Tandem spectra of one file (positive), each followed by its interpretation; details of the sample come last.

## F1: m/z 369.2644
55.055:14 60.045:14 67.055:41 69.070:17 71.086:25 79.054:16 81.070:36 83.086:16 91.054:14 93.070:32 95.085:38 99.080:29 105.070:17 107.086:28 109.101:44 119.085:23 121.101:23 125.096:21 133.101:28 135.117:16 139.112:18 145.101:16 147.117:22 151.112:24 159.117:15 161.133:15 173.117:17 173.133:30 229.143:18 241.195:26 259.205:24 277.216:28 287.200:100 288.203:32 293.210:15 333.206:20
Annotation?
Ion formula probably C21H37O5+. (p = 0.86). RT 4.6 min.
Peaks:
- 55.055 = C4H7+
- 67.055 = C5H7+
- 69.070 = C5H9+
- 71.086 = C5H11+
- 79.054 = C6H7+
- 81.070 = C6H9+
- 83.086 = C6H11+
- 91.054 = C7H7+
- 93.070 = C7H9+
- 95.085 = C7H11+
- 99.080 = C6H11O+
- 105.070 = C8H9+
- 107.086 = C8H11+
- 109.101 = C8H13+
- 119.085 = C9H11+
- 121.101 = C9H13+
- 125.096 = C8H13O+
- 133.101 = C10H13+
- 135.117 = C10H15+
- 139.112 = C9H15O+
- 145.101 = C11H13+
- 147.117 = C11H15+
- 151.112 = C10H15O+
- 159.117 = C12H15+
- 161.133 = C12H17+
- 173.117 = C9H17O3+ (loss of C12H20O2)
- 173.133 = C13H17+ (loss of C8H20O5)
- 229.143 = C12H21O4+ (loss of C9H16O)
- 241.195 = C18H25+ (loss of C3H12O5)
- 259.205 = C18H27O+ (loss of C3H10O4)
- 277.216 = C18H29O2+ (loss of C3H8O3)
- 287.200 = C19H27O2+ (loss of C2H10O3)
- 293.210 = C18H29O3+ (loss of C3H8O2)

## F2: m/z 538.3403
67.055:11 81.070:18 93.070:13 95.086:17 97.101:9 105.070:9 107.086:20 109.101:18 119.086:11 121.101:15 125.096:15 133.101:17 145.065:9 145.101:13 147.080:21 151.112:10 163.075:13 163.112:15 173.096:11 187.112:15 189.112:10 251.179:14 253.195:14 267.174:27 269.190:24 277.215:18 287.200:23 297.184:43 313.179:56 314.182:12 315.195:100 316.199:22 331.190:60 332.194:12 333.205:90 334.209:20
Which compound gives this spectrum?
Fragments with one fitting formula: 163.112 C11H15O+, 145.101 C11H13+, 133.101 C10H13+, 121.101 C9H13+, 119.086 C9H11+, 109.101 C8H13+, 107.086 C8H11+, 105.070 C8H9+, 97.101 C7H13+, 95.086 C7H11+, 93.070 C7H9+, 81.070 C6H9+, 67.055 C5H7+. Formula: undetermined. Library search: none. RT 4.6 min.

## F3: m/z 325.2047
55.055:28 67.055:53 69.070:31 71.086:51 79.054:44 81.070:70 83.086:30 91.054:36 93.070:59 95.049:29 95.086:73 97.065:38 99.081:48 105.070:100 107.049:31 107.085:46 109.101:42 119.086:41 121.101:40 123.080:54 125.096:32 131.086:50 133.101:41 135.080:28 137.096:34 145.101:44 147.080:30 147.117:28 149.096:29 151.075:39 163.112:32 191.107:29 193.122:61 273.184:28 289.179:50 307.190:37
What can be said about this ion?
Fragments with one fitting formula: 147.117 C11H15+, 145.101 C11H13+, 133.101 C10H13+, 131.086 C10H11+, 121.101 C9H13+, 119.086 C9H11+, 109.101 C8H13+, 107.085 C8H11+, 105.070 C8H9+, 95.086 C7H11+, 93.070 C7H9+, 91.054 C7H7+, 83.086 C6H11+, 81.070 C6H9+, 79.054 C6H7+, 71.086 C5H11+, 69.070 C5H9+, 67.055 C5H7+, 55.055 C4H7+. Often a marker: 91.054 (benzyl or tropylium); isomers are possible. Ranked ion formulas (unconfirmed): C15H33O5S+ 0.47. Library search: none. RT 4.6 min.

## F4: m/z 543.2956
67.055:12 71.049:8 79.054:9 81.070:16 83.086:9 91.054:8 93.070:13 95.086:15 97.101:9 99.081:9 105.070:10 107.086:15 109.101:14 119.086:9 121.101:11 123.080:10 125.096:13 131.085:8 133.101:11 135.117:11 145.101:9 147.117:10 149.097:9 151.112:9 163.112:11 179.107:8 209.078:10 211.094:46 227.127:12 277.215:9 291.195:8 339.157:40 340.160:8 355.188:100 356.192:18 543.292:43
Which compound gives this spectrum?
Fragments with one fitting formula: 151.112 C10H15O+, 149.097 C10H13O+, 147.117 C11H15+, 145.101 C11H13+, 135.117 C10H15+, 133.101 C10H13+, 131.085 C10H11+, 125.096 C8H13O+, 121.101 C9H13+, 119.086 C9H11+, 109.101 C8H13+, 107.086 C8H11+, 105.070 C8H9+, 99.081 C6H11O+, 97.101 C7H13+, 95.086 C7H11+, 93.070 C7H9+, 91.054 C7H7+, 83.086 C6H11+, 81.070 C6H9+, 79.054 C6H7+, 71.049 C4H7O+, 67.055 C5H7+. Formula: undetermined. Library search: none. RT 4.6 min.

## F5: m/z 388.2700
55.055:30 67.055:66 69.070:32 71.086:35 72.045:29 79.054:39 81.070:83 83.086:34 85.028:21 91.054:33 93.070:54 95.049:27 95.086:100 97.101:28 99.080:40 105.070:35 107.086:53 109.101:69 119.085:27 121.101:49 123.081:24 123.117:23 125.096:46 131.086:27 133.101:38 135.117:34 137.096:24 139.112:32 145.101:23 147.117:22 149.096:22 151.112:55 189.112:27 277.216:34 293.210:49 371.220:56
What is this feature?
Fragments with one fitting formula: 151.112 C10H15O+, 147.117 C11H15+, 145.101 C11H13+, 135.117 C10H15+, 133.101 C10H13+, 131.086 C10H11+, 123.117 C9H15+, 123.081 C8H11O+, 121.101 C9H13+, 119.085 C9H11+, 109.101 C8H13+, 107.086 C8H11+, 105.070 C8H9+, 97.101 C7H13+, 95.086 C7H11+, 93.070 C7H9+, 91.054 C7H7+, 85.028 C4H5O2+, 83.086 C6H11+, 81.070 C6H9+, 79.054 C6H7+, 72.045 C3H6NO+, 71.086 C5H11+, 69.070 C5H9+, 67.055 C5H7+, 55.055 C4H7+. Often a marker: 91.054 (benzyl or tropylium); isomers are possible. Ranked ion formulas (unconfirmed): C20H38NO6+ 0.42. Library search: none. RT 4.6 min.

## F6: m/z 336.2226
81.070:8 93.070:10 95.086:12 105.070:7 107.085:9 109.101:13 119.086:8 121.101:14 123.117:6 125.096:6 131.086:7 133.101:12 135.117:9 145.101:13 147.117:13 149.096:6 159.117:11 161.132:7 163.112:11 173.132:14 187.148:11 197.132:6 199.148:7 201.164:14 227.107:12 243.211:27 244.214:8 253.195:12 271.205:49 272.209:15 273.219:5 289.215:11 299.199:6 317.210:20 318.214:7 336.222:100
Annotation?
Fragments with one fitting formula: 135.117 C10H15+, 133.101 C10H13+, 131.086 C10H11+, 123.117 C9H15+, 121.101 C9H13+, 119.086 C9H11+, 109.101 C8H13+, 107.085 C8H11+, 105.070 C8H9+, 95.086 C7H11+, 93.070 C7H9+, 81.070 C6H9+. Formula: undetermined. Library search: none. RT 4.7 min.

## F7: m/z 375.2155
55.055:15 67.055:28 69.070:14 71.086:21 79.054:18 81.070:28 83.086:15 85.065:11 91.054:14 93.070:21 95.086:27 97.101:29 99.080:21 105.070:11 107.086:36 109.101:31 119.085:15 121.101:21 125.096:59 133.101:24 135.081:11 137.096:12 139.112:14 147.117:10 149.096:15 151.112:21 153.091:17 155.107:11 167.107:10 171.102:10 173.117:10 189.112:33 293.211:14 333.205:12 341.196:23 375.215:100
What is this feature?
Ion formula probably C22H31O5+. (p = 0.63). RT 4.7 min.
Peaks:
- 55.055 = C4H7+
- 67.055 = C5H7+
- 69.070 = C5H9+
- 71.086 = C5H11+
- 79.054 = C6H7+
- 81.070 = C6H9+
- 83.086 = C6H11+
- 85.065 = C5H9O+
- 91.054 = C7H7+
- 93.070 = C7H9+
- 95.086 = C7H11+
- 97.101 = C7H13+
- 99.080 = C6H11O+
- 105.070 = C8H9+
- 107.086 = C8H11+
- 109.101 = C8H13+
- 119.085 = C9H11+
- 121.101 = C9H13+
- 125.096 = C8H13O+
- 133.101 = C10H13+
- 135.081 = C9H11O+
- 137.096 = C9H13O+
- 139.112 = C9H15O+
- 147.117 = C11H15+
- 149.096 = C10H13O+
- 151.112 = C10H15O+
- 153.091 = C9H13O2+
- 155.107 = C9H15O2+
- 167.107 = C10H15O2+
- 171.102 = C9H15O3+
- 173.117 = C9H17O3+
- 189.112 = C9H17O4+ (loss of C13H14O)
- 293.211 = C18H29O3+ (loss of C4H2O2)
- 333.205 = C20H29O4+ (loss of C2H2O)
- 375.215 = precursor

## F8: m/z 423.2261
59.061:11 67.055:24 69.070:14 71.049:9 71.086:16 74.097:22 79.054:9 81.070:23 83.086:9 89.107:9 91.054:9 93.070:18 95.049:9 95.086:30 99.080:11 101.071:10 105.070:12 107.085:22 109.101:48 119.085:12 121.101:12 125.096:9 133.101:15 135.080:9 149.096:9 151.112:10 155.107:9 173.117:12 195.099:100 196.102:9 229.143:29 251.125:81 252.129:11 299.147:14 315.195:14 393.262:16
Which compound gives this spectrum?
Fragments with one fitting formula: 133.101 C10H13+, 121.101 C9H13+, 119.085 C9H11+, 109.101 C8H13+, 107.085 C8H11+, 105.070 C8H9+, 101.071 C4H9N2O+, 95.086 C7H11+, 93.070 C7H9+, 91.054 C7H7+, 89.107 C4H13N2+, 83.086 C6H11+, 81.070 C6H9+, 79.054 C6H7+, 74.097 C4H12N+, 71.086 C5H11+, 71.049 C4H7O+, 69.070 C5H9+, 67.055 C5H7+, 59.061 C2H7N2+. Formula: undetermined. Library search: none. RT 4.7 min.

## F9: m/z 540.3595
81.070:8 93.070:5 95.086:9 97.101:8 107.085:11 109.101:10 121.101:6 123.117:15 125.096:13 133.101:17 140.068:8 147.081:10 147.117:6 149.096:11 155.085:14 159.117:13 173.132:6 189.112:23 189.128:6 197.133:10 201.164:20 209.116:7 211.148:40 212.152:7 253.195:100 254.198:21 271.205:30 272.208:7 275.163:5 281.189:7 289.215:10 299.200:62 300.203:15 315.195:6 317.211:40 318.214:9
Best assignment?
Fragments with one fitting formula: 173.132 C13H17+, 159.117 C12H15+, 155.085 C12H11+, 147.117 C11H15+, 133.101 C10H13+, 123.117 C9H15+, 121.101 C9H13+, 109.101 C8H13+, 107.085 C8H11+, 97.101 C7H13+, 95.086 C7H11+, 93.070 C7H9+, 81.070 C6H9+. Formula: undetermined. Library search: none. RT 4.7 min.

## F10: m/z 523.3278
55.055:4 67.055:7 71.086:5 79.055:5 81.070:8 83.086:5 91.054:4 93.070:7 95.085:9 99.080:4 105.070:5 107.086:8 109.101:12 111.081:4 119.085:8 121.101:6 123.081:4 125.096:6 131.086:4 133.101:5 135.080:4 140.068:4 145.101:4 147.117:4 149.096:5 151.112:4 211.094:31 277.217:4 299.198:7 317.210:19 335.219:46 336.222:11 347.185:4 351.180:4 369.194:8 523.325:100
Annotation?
Ion formula probably C29H47O8+. Another ion of the same compound would help confirm this. (p = 0.73). RT 4.7 min.
Peaks:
- 55.055 = C4H7+
- 67.055 = C5H7+
- 71.086 = C5H11+
- 79.055 = C6H7+
- 81.070 = C6H9+
- 83.086 = C6H11+
- 91.054 = C7H7+
- 93.070 = C7H9+
- 95.085 = C7H11+
- 99.080 = C6H11O+
- 105.070 = C8H9+
- 107.086 = C8H11+
- 109.101 = C8H13+
- 111.081 = C7H11O+
- 119.085 = C9H11+
- 121.101 = C9H13+
- 123.081 = C8H11O+
- 125.096 = C8H13O+
- 131.086 = C10H11+
- 133.101 = C10H13+
- 135.080 = C9H11O+
- 145.101 = C11H13+
- 147.117 = C11H15+
- 149.096 = C10H13O+
- 151.112 = C10H15O+
- 277.217 = C18H29O2+
- 317.210 = C20H29O3+
- 347.185 = C20H27O5+ (loss of C9H20O3)
- 351.180 = C19H27O6+ (loss of C10H20O2)
- 523.325 = precursor

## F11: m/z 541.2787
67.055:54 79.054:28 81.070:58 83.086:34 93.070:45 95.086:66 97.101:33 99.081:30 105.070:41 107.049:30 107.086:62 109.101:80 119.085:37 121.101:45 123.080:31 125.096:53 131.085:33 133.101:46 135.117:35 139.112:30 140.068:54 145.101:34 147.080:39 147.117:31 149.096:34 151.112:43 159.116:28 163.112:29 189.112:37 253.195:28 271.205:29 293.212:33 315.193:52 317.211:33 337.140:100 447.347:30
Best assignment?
Fragments with one fitting formula: 163.112 C11H15O+, 159.116 C12H15+, 147.117 C11H15+, 145.101 C11H13+, 135.117 C10H15+, 133.101 C10H13+, 131.085 C10H11+, 121.101 C9H13+, 119.085 C9H11+, 109.101 C8H13+, 107.086 C8H11+, 105.070 C8H9+, 97.101 C7H13+, 95.086 C7H11+, 93.070 C7H9+, 83.086 C6H11+, 81.070 C6H9+, 79.054 C6H7+, 67.055 C5H7+. Ranked ion formulas (unconfirmed): C24H46O11P+ 0.15. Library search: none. RT 4.8 min.

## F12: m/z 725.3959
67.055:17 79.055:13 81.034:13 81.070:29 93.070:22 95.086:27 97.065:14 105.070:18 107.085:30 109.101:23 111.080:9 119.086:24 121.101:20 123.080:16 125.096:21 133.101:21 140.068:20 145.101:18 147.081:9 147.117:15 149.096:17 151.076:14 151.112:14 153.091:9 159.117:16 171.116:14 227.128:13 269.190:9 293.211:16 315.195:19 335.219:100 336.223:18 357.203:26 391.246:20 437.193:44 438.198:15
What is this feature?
Fragments with one fitting formula: 171.116 C13H15+, 159.117 C12H15+, 147.117 C11H15+, 145.101 C11H13+, 133.101 C10H13+, 125.096 C8H13O+, 121.101 C9H13+, 119.086 C9H11+, 109.101 C8H13+, 107.085 C8H11+, 105.070 C8H9+, 95.086 C7H11+, 93.070 C7H9+, 81.070 C6H9+, 81.034 C5H5O+, 79.055 C6H7+, 67.055 C5H7+. Formula: undetermined. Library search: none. RT 4.9 min.

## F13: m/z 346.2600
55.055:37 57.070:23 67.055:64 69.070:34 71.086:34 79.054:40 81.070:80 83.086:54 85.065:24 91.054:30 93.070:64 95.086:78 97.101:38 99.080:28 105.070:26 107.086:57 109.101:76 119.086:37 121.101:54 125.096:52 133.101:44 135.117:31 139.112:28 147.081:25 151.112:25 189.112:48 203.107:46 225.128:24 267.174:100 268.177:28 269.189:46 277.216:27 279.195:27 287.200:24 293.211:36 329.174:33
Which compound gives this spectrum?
Ion formula probably C18H36NO5+. This scan alone may not settle the call. (p = 0.66). RT 4.9 min.
Peaks:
- 55.055 = C4H7+
- 57.070 = C4H9+
- 67.055 = C5H7+
- 69.070 = C5H9+
- 71.086 = C5H11+
- 79.054 = C6H7+
- 81.070 = C6H9+
- 83.086 = C6H11+
- 85.065 = C5H9O+
- 91.054 = C7H7+
- 93.070 = C7H9+
- 95.086 = C7H11+
- 97.101 = C7H13+
- 99.080 = C6H11O+
- 105.070 = C8H9+
- 107.086 = C8H11+
- 109.101 = C8H13+
- 119.086 = C9H11+
- 121.101 = C9H13+
- 125.096 = C8H13O+
- 133.101 = C10H13+
- 135.117 = C10H15+
- 139.112 = C9H15O+
- 147.081 = C10H11O+ (loss of C8H25NO4)
- 151.112 = C10H15O+ (loss of C8H21NO4)
- 189.112 = C9H17O4+ (loss of C9H19NO)
- 279.195 = C17H27O3+ (loss of CH9NO2)
- 293.211 = C18H29O3+ (loss of 2 H2O + NH3)

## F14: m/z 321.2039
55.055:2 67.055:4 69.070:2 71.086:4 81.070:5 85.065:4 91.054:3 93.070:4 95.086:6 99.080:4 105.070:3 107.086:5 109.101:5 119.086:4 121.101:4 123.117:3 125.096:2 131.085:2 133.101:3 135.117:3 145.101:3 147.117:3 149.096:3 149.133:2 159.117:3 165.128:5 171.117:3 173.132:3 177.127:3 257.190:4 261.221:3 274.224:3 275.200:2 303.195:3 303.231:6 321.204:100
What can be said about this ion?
Ion formula probably C19H29O4+. This scan alone may not settle the call. (p = 0.54). RT 4.9 min.
Peaks:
- 55.055 = C4H7+
- 67.055 = C5H7+
- 69.070 = C5H9+
- 71.086 = C5H11+
- 81.070 = C6H9+
- 85.065 = C5H9O+
- 91.054 = C7H7+
- 93.070 = C7H9+
- 95.086 = C7H11+
- 99.080 = C6H11O+
- 105.070 = C8H9+
- 107.086 = C8H11+
- 109.101 = C8H13+
- 119.086 = C9H11+
- 121.101 = C9H13+
- 123.117 = C9H15+ (loss of C10H14O4)
- 125.096 = C8H13O+ (loss of C11H16O3)
- 131.085 = C10H11+ (loss of C9H18O4)
- 133.101 = C10H13+ (loss of C9H16O4)
- 135.117 = C10H15+ (loss of C9H14O4)
- 145.101 = C11H13+ (loss of C8H16O4)
- 147.117 = C11H15+ (loss of C8H14O4)
- 149.096 = C10H13O+ (loss of C9H16O3)
- 149.133 = C11H17+ (loss of C8H12O4)
- 159.117 = C12H15+ (loss of C7H14O4)
- 165.128 = C11H17O+ (loss of C8H12O3)
- 171.117 = C13H15+ (loss of C6H14O4)
- 173.132 = C13H17+ (loss of C6H12O4)
- 177.127 = C12H17O+ (loss of C7H12O3)
- 257.190 = C18H25O+ (loss of CH2O2 + H2O)
- 275.200 = C18H27O2+ (loss of CH2O2)
- 303.195 = C19H27O3+ (loss of H2O)
- 321.204 = precursor

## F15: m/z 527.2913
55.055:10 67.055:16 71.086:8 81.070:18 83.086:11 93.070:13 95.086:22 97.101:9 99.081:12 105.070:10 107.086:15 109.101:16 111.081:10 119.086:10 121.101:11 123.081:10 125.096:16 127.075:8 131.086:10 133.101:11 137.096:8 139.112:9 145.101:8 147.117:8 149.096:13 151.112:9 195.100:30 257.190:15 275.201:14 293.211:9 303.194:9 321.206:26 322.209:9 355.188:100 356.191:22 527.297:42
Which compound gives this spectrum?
Fragments with one fitting formula: 151.112 C10H15O+, 149.096 C10H13O+, 147.117 C11H15+, 145.101 C11H13+, 133.101 C10H13+, 131.086 C10H11+, 125.096 C8H13O+, 121.101 C9H13+, 119.086 C9H11+, 111.081 C7H11O+, 109.101 C8H13+, 107.086 C8H11+, 105.070 C8H9+, 97.101 C7H13+, 95.086 C7H11+, 93.070 C7H9+, 83.086 C6H11+, 81.070 C6H9+, 71.086 C5H11+, 67.055 C5H7+, 55.055 C4H7+. Formula: undetermined. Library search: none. RT 4.9 min.

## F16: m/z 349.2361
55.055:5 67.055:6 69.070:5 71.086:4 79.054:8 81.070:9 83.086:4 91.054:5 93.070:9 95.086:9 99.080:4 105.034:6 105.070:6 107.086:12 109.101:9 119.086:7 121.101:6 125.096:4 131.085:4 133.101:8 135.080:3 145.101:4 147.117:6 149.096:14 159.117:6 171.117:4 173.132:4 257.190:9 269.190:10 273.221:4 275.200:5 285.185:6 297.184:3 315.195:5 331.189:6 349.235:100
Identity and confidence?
Ranked ion formulas (unconfirmed): C21H33O4+ 0.80. If right, neutral C21H32O4, [M+H]+. If C21H33O4+: fragments: 315.195 C20H27O3+, 297.184 C20H25O2+, 285.185 C19H25O2+, 275.200 C18H27O2+, 273.221 C19H29O+, 269.190 C19H25O+, 257.190 C18H25O+, 173.132 C13H17+, 171.117 C13H15+, 159.117 C12H15+, 149.096 C10H13O+, 147.117 C11H15+, 145.101 C11H13+, 135.080 C9H11O+, 133.101 C10H13+, 131.085 C10H11+, 125.096 C8H13O+, 121.101 C9H13+, 119.086 C9H11+, 109.101 C8H13+, 107.086 C8H11+, 105.070 C8H9+, 105.034 C7H5O+, 99.080 C6H11O+, 95.086 C7H11+, 93.070 C7H9+, 91.054 C7H7+, 83.086 C6H11+, 81.070 C6H9+, 79.054 C6H7+, 71.086 C5H11+, 69.070 C5H9+, 67.055 C5H7+, 55.055 C4H7+. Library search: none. RT 4.9 min.

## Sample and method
Source: Mus musculus
MS platform: Q Exactive
Preparation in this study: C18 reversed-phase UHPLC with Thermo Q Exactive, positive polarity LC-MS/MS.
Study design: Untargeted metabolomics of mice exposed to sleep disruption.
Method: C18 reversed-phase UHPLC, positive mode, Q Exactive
Strain: C57BL/6N
Treatment: sleep disruption (group not specified)
Data set: ONR MouseStudy
Accession: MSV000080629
